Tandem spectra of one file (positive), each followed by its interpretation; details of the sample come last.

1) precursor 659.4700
**MAIN PEAKS** 659.4714 [precursor]
**OTHER PEAKS** 283.2629,311.2932,227.1286 [C12H19O4+],312.2979,284.2673,213.1140,383.2049,401.2164 [C18H34NaO8+],175.0980
Annotation?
Tentative composition C34H68NaO10+. Another ion of the same compound would help confirm this. RT = 8.0 min

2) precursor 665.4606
**MAIN PEAKS** 665.4604 [precursor]
**OTHER PEAKS** 409.2189 [C20H34NaO7+],283.2631,505.3492 [C28H50NaO6+],477.3538 [C27H50NaO5+],455.3734,495.2640,211.0950 [C9H16NaO4+],663.4681,551.3238
What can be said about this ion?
Tentative composition C36H66NaO9+. RT = 8.2 min

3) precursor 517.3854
**MAIN PEAKS** 233.1143 [C12H18NaO3+],235.1293 [C12H20NaO3+],517.3788
**OTHER PEAKS** 234.1156,261.1436,123.0832,101.0594 [C5H9O2+],515.3578,85.0581,363.1563
Which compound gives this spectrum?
Likely formula C30H54O5 ([M+Na]+, ion C30H54NaO5+). Another ion of the same compound would help confirm this. RT = 8.7 min

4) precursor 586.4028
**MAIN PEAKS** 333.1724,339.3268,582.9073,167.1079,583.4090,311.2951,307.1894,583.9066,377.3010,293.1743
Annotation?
Formula: undetermined. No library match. RT = 8.3 min

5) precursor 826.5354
**MAIN PEAKS** 283.2636,311.2931
**OTHER PEAKS** 284.2659,312.2969,133.0886,421.2345,333.1851 [C23H25O2+],283.1712 [C19H23O2+],375.2021 [C18H31O8+],89.0625
Which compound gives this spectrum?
Tentative composition C44H76NO13+. A better scan would help confirm this. RT = 8.2 min

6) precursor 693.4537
**MAIN PEAKS** 693.4540 [precursor]
**OTHER PEAKS** 505.3493,283.2626,437.2136 [C21H34NaO8+],506.3526,211.0941 [C9H16NaO4+],691.4714,438.2152,227.1276 [C12H19O4+],483.3676
Best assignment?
Tentative composition C37H66NaO10+. RT = 8.1 min

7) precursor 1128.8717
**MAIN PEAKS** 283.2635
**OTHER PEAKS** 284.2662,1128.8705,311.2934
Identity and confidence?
Tentative composition C60H122NO17+. RT = 9.1 min.
Ranked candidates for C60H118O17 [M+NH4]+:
  CCCCCCCCCCCCCCCC(=O)OCCOCCOCCOCCOCCOCCOCCOCCOCCOCCOCCOCCOCCOCCOC(=O)CCCCCCCCCCCCCCC (in silico): 0.14
  not listed: 0.86

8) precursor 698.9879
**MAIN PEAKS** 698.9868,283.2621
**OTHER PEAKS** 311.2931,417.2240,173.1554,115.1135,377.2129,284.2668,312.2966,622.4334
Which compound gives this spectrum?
Formula: undetermined. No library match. RT = 9.0 min

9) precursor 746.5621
**MAIN PEAKS** 133.0863,283.2623,177.1115 [C8H17O4+],221.1372 [C10H21O5+],746.5659 [precursor]
**OTHER PEAKS** 284.2669,89.0601 [C4H9O2+],175.0984 [C11H13NO+•],135.0995,117.0879
What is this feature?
[M+NH4]+ of C37H76O13; a weak lead is CCCCCCCCCCCCCOCCOCCOCCOCCOCCOCCOCCOCCOCCOCCOCCOCCO or something close to it. Likely class: Organooxygen compounds. RT = 6.6 min.
Ranked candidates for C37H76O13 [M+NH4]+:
  CCCCCCCCCCCCCOCCOCCOCCOCCOCCOCCOCCOCCOCCOCCOCCOCCO: 0.36
  CC(C)CCCCCCCCCCOCCOCCOCCOCCOCCOCCOCCOCCOCCOCCOCCOCCO: 0.07
  CCCCCCC(CCCCC)COCCOCCOCCOCCOCCOCCOCCOCCOCCOCCOCCOCCO: 0.04
  not listed: 0.53

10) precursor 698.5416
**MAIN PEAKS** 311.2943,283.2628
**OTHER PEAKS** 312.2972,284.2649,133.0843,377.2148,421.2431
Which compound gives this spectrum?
Likely formula C36H72O11 ([M+NH4]+, ion C36H76NO11+). Likely class: Fatty Acyls. RT = 8.0 min.
Ranked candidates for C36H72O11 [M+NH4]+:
  CCCCCCCCCCCCCCCCCC(=O)OCCOCCOCCOCCOCCOCCOCCOCCOCCO: 0.43
  not listed: 0.57

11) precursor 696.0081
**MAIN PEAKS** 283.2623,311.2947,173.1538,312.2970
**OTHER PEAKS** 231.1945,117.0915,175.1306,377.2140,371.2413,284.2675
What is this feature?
By mass alone: 117.0915 C6H13O2+. Formula: undetermined. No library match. RT = 9.0 min

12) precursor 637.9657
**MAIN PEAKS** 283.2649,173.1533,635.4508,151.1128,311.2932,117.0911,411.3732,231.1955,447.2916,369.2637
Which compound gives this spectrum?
By mass alone: 151.1128 C10H15O+. Formula: undetermined. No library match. RT = 8.7 min

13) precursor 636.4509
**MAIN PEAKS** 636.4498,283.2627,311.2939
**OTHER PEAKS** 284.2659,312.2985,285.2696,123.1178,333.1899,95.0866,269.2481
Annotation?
By mass alone: 123.1178 C9H15+, 95.0866 C7H11+. Formula: undetermined. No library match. RT = 9.9 min

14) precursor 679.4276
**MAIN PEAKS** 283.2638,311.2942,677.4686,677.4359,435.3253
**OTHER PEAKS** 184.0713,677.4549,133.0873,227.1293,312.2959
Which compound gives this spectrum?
Formula: undetermined. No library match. RT = 6.9 min

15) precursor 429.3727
**MAIN PEAKS** 429.3718 [precursor],411.3622 [C29H47O+]
**OTHER PEAKS** 95.0854 [C7H11+],175.1116 [C12H15O+],159.1171 [C12H15+],393.3524 [C29H45+],147.1161 [C11H15+],109.1006 [C8H13+],412.3629,135.1153
Which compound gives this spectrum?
[M+H]+ of C29H48O2; a weak lead is CCC(CCC(C)C1CCC2C3C(=O)C=C4CC(O)CCC4(C)C3CCC12C)C(C)C or something close to it. Likely class: Steroids and steroid derivatives. RT = 8.5 min.
Ranked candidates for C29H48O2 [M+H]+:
  CCC(CCC(C)C1CCC2C3C(=O)C=C4CC(O)CCC4(C)C3CCC12C)C(C)C: 0.24
  6alpha-hydroxystigmast-4-en-3-one, CCC(CCC(C)C1CCC2C3CC(O)C4=CC(=O)CCC4(C)C3CCC12C)C(C)C: 0.10
  CCC(CCC(C)C1CCC2C3C(C=O)=C4CC(O)CCC4(C)C3CCC12C)C(C)C: 0.05
  not listed: 0.61

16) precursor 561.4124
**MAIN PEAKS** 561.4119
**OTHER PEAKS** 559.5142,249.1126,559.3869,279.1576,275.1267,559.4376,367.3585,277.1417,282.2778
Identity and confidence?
Tentative composition C32H58NaO6+. Another ion of the same compound would help confirm this. RT = 8.8 min

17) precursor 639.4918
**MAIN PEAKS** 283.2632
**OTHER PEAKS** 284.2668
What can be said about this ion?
Likely 2-[2-[2-(2-dodecoxyethoxy)ethoxy]ethoxy]ethyl hexadecanoate, CCCCCCCCCCCCCCCC(=O)OCCOCCOCCOCCOCCCCCCCCCCCC or a close isomer (C36H72O6, [M+K]+). RT = 8.8 min

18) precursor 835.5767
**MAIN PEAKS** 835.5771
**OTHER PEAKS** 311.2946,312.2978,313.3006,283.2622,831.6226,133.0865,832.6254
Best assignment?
Ion formula C42H84NaO14+; adduct and structure open. Another ion of the same compound would help confirm this. RT = 7.9 min

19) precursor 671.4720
**MAIN PEAKS** 227.1279 [C12H19O4+],283.2622,189.1120 [C9H17O4+],397.2210 [C21H33O7+],125.0953 [C8H13O+],483.3679 [C28H51O6+],415.2311 [C21H35O8+],171.1002,669.4251
**OTHER PEAKS** 311.2947
Which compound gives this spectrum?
Tentative composition C37H67O10+. RT = 8.2 min

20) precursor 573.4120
**MAIN PEAKS** 317.1717 [C17H26NaO4+]
**OTHER PEAKS** 318.1754,573.4090 [precursor],319.1855,315.1566 [C17H24NaO4+],316.1594,570.7217,571.3948,189.1133,125.0968
Which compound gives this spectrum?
Likely formula C33H58O6 ([M+Na]+, ion C33H58NaO6+). RT = 8.6 min

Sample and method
Organism: Homo sapiens
MS platform: maXis
Treatment: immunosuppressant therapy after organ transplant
Extract: methanol 100%
Side: Right
Method: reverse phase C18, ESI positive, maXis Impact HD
Material: face skin swab
Clinical group: transplant recipients, chronic illness
Time: lab visit
Study: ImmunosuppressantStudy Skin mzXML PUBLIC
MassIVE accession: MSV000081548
